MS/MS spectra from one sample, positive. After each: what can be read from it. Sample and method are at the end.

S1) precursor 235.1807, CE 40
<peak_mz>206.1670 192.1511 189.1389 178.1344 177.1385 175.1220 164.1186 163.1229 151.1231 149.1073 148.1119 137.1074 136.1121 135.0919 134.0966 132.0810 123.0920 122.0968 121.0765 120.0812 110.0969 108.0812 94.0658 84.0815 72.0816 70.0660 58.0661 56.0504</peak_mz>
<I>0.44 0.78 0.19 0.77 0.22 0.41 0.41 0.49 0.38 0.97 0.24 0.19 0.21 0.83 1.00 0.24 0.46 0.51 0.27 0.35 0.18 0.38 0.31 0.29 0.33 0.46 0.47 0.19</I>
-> By mass alone: 164.1186 C9H14N3+, 137.1074 C8H13N2+, 136.1121 C9H14N+, 132.0810 C9H10N+, 123.0920 C7H11N2+, 121.0765 C7H9N2+, 110.0969 C7H12N+, 108.0812 C7H10N+, 94.0658 C6H8N+, 84.0815 C5H10N+, 72.0816 C4H10N+, 70.0660 C4H8N+, 58.0661 C3H8N+, 56.0504 C3H6N+. The spectrum may be mixed. Observed at 1148 s.

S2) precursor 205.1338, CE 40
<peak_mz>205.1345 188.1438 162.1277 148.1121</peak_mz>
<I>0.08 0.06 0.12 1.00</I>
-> Ion C12H17N2O+, likely [M+H]+ of C12H16N2O; structure open. The spectrum may be mixed. Observed at 1148 s.
Peak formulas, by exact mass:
- 148.1121 C10H14N+ (C2H3NO lost)
- 162.1277 C11H16N+ (HNCO lost)
- 205.1345 precursor

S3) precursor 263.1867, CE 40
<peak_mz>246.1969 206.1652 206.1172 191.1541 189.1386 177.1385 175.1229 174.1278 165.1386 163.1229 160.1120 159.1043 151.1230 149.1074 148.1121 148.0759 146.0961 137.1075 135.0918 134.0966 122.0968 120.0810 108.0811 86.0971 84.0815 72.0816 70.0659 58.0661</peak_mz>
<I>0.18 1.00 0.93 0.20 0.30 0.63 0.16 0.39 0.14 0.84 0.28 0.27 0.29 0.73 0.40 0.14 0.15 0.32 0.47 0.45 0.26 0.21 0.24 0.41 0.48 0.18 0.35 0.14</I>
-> By mass alone: 137.1075 C8H13N2+, 108.0811 C7H10N+, 86.0971 C5H12N+, 84.0815 C5H10N+, 72.0816 C4H10N+, 70.0659 C4H8N+, 58.0661 C3H8N+. The spectrum may be mixed. Observed at 1148 s.

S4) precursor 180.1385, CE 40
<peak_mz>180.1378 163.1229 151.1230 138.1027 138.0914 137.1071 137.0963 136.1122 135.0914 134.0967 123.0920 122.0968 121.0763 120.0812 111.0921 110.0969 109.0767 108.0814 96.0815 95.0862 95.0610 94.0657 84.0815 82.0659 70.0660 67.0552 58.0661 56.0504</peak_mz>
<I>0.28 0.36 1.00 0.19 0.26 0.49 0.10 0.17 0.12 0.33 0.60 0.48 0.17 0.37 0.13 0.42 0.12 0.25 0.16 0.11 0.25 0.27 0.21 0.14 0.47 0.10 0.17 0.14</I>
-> Tentative composition C11H18NO+. The spectrum may be mixed. Observed at 1148 s.
Peak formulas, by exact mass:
- 56.0504 C3H6N+
- 58.0661 C3H8N+
- 67.0552 C5H7+
- 70.0660 C4H8N+
- 82.0659 C5H8N+ (C6H10O lost)
- 84.0815 C5H10N+ (C6H8O lost)
- 94.0657 C6H8N+ (C5H10O lost)
- 95.0862 C7H11+ (C4H7NO lost)
- 96.0815 C6H10N+ (C5H8O lost)
- 108.0814 C7H10N+ (C4H8O lost)
- 110.0969 C7H12N+ (C4H6O lost)
- 136.1122 C9H14N+ (C2H4O lost)
- 137.0963 C9H13O+ (C2H5N lost)
- 138.0914 C8H12NO+ (C3H6 lost)
- 180.1378 precursor

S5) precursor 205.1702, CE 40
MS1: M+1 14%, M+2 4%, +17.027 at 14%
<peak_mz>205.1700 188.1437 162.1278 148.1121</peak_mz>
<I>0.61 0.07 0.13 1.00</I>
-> Ion C13H21N2+, likely [M+H]+ of C13H20N2; structure open. Observed at 1149 s.
Peak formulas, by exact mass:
- 148.1121 C10H14N+ (C3H7N lost)
- 162.1278 C11H16N+ (C2H5N lost)
- 188.1437 C13H18N+ (NH3 lost)
- 205.1700 precursor

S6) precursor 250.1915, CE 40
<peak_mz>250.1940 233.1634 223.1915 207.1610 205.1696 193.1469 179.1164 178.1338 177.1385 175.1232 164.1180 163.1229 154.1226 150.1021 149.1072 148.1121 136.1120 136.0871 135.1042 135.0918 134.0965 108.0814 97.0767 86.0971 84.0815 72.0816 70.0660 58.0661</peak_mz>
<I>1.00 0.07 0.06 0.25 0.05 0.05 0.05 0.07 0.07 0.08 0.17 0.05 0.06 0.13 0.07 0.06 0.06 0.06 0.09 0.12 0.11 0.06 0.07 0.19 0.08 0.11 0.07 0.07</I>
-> Tentative composition C14H24N3O+. This ion alone may not settle the call. The spectrum may be mixed. Observed at 1150 s.
Peak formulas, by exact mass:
- 58.0661 C3H8N+
- 70.0660 C4H8N+
- 72.0816 C4H10N+
- 84.0815 C5H10N+
- 86.0971 C5H12N+
- 97.0767 C5H9N2+
- 108.0814 C7H10N+
- 136.0871 C7H10N3+
- 136.1120 C9H14N+
- 148.1121 C10H14N+
- 149.1072 C9H13N2+
- 154.1226 C9H16NO+ (C5H8N2 lost)
- 163.1229 C10H15N2+ (C4H9NO lost)
- 175.1232 C11H15N2+ (C3H9NO lost)
- 193.1469 C12H19NO+•
- 250.1940 precursor

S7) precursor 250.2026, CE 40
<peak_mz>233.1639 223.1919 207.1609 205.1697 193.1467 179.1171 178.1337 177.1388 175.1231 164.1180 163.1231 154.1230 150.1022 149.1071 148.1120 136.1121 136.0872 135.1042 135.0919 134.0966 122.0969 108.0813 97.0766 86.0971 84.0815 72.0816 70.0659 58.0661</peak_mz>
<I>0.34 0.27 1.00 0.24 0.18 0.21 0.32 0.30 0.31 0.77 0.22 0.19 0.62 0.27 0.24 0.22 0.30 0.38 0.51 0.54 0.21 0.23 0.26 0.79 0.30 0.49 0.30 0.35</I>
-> By mass alone: 136.0872 C7H10N3+, 97.0766 C5H9N2+, 86.0971 C5H12N+, 72.0816 C4H10N+, 58.0661 C3H8N+. The spectrum may be mixed. Observed at 1150 s.

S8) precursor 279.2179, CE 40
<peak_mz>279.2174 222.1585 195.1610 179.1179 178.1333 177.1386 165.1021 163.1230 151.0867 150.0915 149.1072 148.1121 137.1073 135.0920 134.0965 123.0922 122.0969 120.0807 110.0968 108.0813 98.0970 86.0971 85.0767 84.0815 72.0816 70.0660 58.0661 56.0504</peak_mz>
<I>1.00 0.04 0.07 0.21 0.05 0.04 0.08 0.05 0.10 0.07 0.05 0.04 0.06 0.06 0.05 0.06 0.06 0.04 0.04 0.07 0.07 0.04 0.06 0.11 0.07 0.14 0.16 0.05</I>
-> By mass alone: 123.0922 C7H11N2+, 110.0968 C7H12N+, 108.0813 C7H10N+, 98.0970 C6H12N+, 86.0971 C5H12N+, 85.0767 C4H9N2+, 84.0815 C5H10N+, 72.0816 C4H10N+, 70.0660 C4H8N+, 58.0661 C3H8N+, 56.0504 C3H6N+. The spectrum may be mixed. Observed at 1150 s.

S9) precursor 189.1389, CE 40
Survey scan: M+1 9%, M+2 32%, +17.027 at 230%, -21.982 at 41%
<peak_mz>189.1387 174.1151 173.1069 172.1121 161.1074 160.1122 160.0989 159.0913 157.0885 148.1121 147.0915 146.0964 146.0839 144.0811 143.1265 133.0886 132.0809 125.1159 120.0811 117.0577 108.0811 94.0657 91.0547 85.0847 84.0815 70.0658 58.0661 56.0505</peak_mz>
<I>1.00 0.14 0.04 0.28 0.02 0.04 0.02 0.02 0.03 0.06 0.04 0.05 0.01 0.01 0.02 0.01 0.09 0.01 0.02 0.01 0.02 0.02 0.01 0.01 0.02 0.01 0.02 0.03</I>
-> Tentative composition C12H17N2+. The call may need more than this one scan. Observed at 1150 s.
Peak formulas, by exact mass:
- 56.0505 C3H6N+
- 58.0661 C3H8N+
- 70.0658 C4H8N+
- 84.0815 C5H10N+
- 91.0547 C7H7+ (C5H10N2 lost)
- 94.0657 C6H8N+ (C6H9N lost)
- 108.0811 C7H10N+ (C5H7N lost)
- 132.0809 C9H10N+ (C3H7N lost)
- 144.0811 C10H10N+ (C2H7N lost)
- 146.0964 C10H12N+ (C2H5N lost)
- 147.0915 C9H11N2+ (C3H6 lost)
- 148.1121 C10H14N+ (C2H3N lost)
- 160.1122 C11H14N+ (CH3N lost)
- 161.1074 C10H13N2+ (C2H4 lost)
- 172.1121 C12H14N+ (NH3 lost)
- 174.1151 C11H14N2+•
- 189.1387 precursor

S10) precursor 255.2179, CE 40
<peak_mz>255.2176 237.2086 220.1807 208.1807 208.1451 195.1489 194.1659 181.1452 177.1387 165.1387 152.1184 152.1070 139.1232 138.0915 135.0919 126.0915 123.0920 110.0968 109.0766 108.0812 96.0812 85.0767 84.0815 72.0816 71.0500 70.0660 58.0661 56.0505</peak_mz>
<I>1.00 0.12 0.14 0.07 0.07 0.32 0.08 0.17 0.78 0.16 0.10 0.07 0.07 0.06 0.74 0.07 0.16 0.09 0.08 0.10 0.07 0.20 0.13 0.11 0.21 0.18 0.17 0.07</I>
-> By mass alone: 152.1184 C8H14N3+, 139.1232 C8H15N2+, 123.0920 C7H11N2+, 110.0968 C7H12N+, 109.0766 C6H9N2+, 108.0812 C7H10N+, 96.0812 C6H10N+, 85.0767 C4H9N2+, 84.0815 C5H10N+, 72.0816 C4H10N+, 70.0660 C4H8N+, 58.0661 C3H8N+, 56.0505 C3H6N+. The spectrum may be mixed. Observed at 1151 s.

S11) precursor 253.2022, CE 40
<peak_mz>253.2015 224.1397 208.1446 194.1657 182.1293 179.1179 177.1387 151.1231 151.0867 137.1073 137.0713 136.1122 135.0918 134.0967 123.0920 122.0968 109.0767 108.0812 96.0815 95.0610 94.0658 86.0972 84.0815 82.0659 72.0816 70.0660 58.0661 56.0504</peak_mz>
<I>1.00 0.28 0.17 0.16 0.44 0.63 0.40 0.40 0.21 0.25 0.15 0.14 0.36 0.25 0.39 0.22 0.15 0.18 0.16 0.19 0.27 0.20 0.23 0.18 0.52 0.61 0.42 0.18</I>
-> By mass alone: 151.1231 C9H15N2+, 136.1122 C9H14N+, 123.0920 C7H11N2+, 109.0767 C6H9N2+, 108.0812 C7H10N+, 96.0815 C6H10N+, 95.0610 C5H7N2+, 94.0658 C6H8N+, 86.0972 C5H12N+, 84.0815 C5H10N+, 82.0659 C5H8N+, 72.0816 C4H10N+, 70.0660 C4H8N+, 58.0661 C3H8N+, 56.0504 C3H6N+. The spectrum may be mixed. Observed at 1152 s.

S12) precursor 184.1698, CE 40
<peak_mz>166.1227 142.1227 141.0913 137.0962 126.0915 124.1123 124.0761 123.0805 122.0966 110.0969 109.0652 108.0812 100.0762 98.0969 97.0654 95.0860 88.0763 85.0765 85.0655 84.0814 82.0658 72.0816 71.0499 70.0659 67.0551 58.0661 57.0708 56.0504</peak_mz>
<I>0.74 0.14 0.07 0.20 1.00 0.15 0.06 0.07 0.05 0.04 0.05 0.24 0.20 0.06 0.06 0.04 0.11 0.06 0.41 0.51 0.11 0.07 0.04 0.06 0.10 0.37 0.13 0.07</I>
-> Tentative composition C11H22NO+. The call may need more than this one scan. The spectrum may be mixed. Observed at 1152 s.
Peak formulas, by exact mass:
- 56.0504 C3H6N+
- 57.0708 C4H9+
- 58.0661 C3H8N+
- 67.0551 C5H7+
- 70.0659 C4H8N+
- 71.0499 C4H7O+
- 72.0816 C4H10N+
- 82.0658 C5H8N+
- 84.0814 C5H10N+
- 85.0655 C5H9O+ (C6H13N lost)
- 88.0763 C4H10NO+ (C7H12 lost)
- 95.0860 C7H11+ (C4H11NO lost)
- 97.0654 C6H9O+ (C5H13N lost)
- 98.0969 C6H12N+ (C5H10O lost)
- 100.0762 C5H10NO+ (C6H12 lost)
- 110.0969 C7H12N+ (C4H10O lost)
- 124.1123 C8H14N+ (C3H8O lost)
- 126.0915 C7H12NO+ (C4H10 lost)
- 142.1227 C8H16NO+ (C3H6 lost)

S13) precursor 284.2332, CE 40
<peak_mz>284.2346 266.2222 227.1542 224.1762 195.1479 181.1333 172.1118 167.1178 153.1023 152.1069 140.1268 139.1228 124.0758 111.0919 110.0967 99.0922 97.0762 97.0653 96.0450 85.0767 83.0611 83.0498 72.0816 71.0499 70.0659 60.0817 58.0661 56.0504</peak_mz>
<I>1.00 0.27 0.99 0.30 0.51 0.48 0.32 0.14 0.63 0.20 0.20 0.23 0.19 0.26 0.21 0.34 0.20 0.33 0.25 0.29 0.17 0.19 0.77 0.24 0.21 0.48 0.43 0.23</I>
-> By mass alone: 111.0919 C6H11N2+, 110.0967 C7H12N+, 99.0922 C5H11N2+, 97.0762 C5H9N2+, 97.0653 C6H9O+, 96.0450 C5H6NO+, 85.0767 C4H9N2+, 83.0611 C4H7N2+, 83.0498 C5H7O+, 72.0816 C4H10N+, 71.0499 C4H7O+, 70.0659 C4H8N+, 60.0817 C3H10N+, 58.0661 C3H8N+, 56.0504 C3H6N+. The spectrum may be mixed. Observed at 1152 s.

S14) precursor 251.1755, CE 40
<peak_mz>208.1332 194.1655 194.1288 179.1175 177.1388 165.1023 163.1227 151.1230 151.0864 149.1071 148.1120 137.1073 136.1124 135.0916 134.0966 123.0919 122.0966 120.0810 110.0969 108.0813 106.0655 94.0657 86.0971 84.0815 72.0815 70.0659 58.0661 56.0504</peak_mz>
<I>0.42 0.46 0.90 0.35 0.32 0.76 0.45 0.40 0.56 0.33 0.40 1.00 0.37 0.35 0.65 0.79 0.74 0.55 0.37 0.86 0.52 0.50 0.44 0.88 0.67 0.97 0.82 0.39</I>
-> Tentative composition C14H23N2O2+. The call may need more than this one scan. The spectrum may be mixed. Observed at 1152 s.
Peak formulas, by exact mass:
- 56.0504 C3H6N+
- 58.0661 C3H8N+
- 70.0659 C4H8N+
- 72.0815 C4H10N+
- 84.0815 C5H10N+
- 86.0971 C5H12N+
- 94.0657 C6H8N+
- 106.0655 C7H8N+
- 108.0813 C7H10N+
- 110.0969 C7H12N+
- 123.0919 C7H11N2+
- 136.1124 C9H14N+
- 137.1073 C8H13N2+
- 148.1120 C10H14N+
- 151.1230 C9H15N2+
- 165.1023 C9H13N2O+ (C5H10O lost)
- 177.1388 C11H17N2+ (C3H6O2 lost)

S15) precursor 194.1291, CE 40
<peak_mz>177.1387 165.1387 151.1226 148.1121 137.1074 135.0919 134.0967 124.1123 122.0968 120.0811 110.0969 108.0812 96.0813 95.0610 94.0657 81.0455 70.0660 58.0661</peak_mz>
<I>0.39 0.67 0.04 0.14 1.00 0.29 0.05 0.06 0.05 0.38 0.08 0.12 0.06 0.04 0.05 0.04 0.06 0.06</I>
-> Tentative composition C10H16N3O+. The spectrum may be mixed. Observed at 1154 s.
Peak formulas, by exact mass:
- 58.0661 C3H8N+
- 70.0660 C4H8N+
- 81.0455 C4H5N2+
- 94.0657 C6H8N+
- 95.0610 C5H7N2+ (C5H9NO lost)
- 96.0813 C6H10N+ (C4H6N2O lost)
- 108.0812 C7H10N+ (C3H6N2O lost)
- 110.0969 C7H12N+ (C3H4N2O lost)
- 124.1123 C8H14N+ (C2H2N2O lost)
- 137.1074 C8H13N2+ (C2H3NO lost)
Chance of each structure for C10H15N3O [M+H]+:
- Sabcomeline, CON=C(C#N)C1CN2CCC1CC2 (26%)
- none of these (74%)

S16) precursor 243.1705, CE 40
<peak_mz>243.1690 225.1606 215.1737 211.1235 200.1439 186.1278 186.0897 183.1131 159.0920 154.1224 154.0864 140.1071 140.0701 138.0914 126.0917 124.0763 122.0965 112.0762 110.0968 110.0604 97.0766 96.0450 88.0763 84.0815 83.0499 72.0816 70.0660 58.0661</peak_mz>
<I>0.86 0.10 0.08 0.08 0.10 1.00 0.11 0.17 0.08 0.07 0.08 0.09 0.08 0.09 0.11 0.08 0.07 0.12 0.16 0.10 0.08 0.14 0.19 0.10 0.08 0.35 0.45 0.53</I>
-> By mass alone: 124.0763 C7H10NO+, 112.0762 C6H10NO+, 110.0968 C7H12N+, 110.0604 C6H8NO+, 97.0766 C5H9N2+, 96.0450 C5H6NO+, 88.0763 C4H10NO+, 84.0815 C5H10N+, 83.0499 C5H7O+, 72.0816 C4H10N+, 70.0660 C4H8N+, 58.0661 C3H8N+. The spectrum may be mixed. Observed at 1154 s.

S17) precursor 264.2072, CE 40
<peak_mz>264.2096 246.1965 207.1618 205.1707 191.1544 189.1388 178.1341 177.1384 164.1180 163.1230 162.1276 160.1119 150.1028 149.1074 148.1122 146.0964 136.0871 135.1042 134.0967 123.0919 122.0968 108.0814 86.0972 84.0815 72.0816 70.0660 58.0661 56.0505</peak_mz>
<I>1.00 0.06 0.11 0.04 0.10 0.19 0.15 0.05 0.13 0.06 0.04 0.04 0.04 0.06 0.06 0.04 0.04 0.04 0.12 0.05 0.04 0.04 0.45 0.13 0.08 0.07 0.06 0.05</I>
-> Tentative composition C15H26N3O+. This ion alone may not settle the call. The spectrum may be mixed. Observed at 1155 s.
Peak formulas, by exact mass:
- 56.0505 C3H6N+
- 58.0661 C3H8N+
- 70.0660 C4H8N+
- 72.0816 C4H10N+
- 84.0815 C5H10N+
- 86.0972 C5H12N+
- 108.0814 C7H10N+
- 123.0919 C7H11N2+
- 136.0871 C7H10N3+
- 146.0964 C10H12N+
- 148.1122 C10H14N+
- 149.1074 C9H13N2+
- 150.1028 C8H12N3+
- 162.1276 C11H16N+
- 163.1230 C10H15N2+
- 178.1341 C10H16N3+ (C5H10O lost)
- 189.1388 C12H17N2+ (C3H9NO lost)
- 191.1544 C12H19N2+ (C3H7NO lost)
- 205.1707 C13H21N2+ (C2H5NO lost)
- 264.2096 precursor

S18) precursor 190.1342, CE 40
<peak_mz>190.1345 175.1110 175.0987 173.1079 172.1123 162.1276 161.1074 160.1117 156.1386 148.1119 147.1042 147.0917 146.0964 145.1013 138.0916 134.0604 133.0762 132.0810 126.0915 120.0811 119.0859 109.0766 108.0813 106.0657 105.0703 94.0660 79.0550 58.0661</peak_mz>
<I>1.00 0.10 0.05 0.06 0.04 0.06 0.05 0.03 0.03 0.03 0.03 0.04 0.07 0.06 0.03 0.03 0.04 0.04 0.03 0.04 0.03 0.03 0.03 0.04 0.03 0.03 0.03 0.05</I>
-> Losses from the precursor: NH3 to 173.1079. By mass alone: 173.1079 C11H13N2+, 145.1013 C11H13+, 133.0762 C8H9N2+, 132.0810 C9H10N+, 119.0859 C9H11+, 109.0766 C6H9N2+, 108.0813 C7H10N+, 106.0657 C7H8N+, 105.0703 C8H9+, 94.0660 C6H8N+, 79.0550 C6H7+, 58.0661 C3H8N+. The spectrum may be mixed. Observed at 1155 s.

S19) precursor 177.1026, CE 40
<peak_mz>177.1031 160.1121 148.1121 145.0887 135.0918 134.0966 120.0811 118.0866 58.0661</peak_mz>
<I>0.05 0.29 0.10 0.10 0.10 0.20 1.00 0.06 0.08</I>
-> By mass alone: 58.0661 C3H8N+. The spectrum may be mixed. Observed at 1156 s.

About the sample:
Source: Mus musculus
Mass spectrometer: Thermo Q Exactive Plus Orbitrap
Sample metadata: material: heart; time: 8 weeks post-surgery; genotype: hepatocyte-specific Fgf21 knockout (Alb-Cre); method: positive ion mode, reversed phase C18; treatment: transverse aortic constriction
Dataset: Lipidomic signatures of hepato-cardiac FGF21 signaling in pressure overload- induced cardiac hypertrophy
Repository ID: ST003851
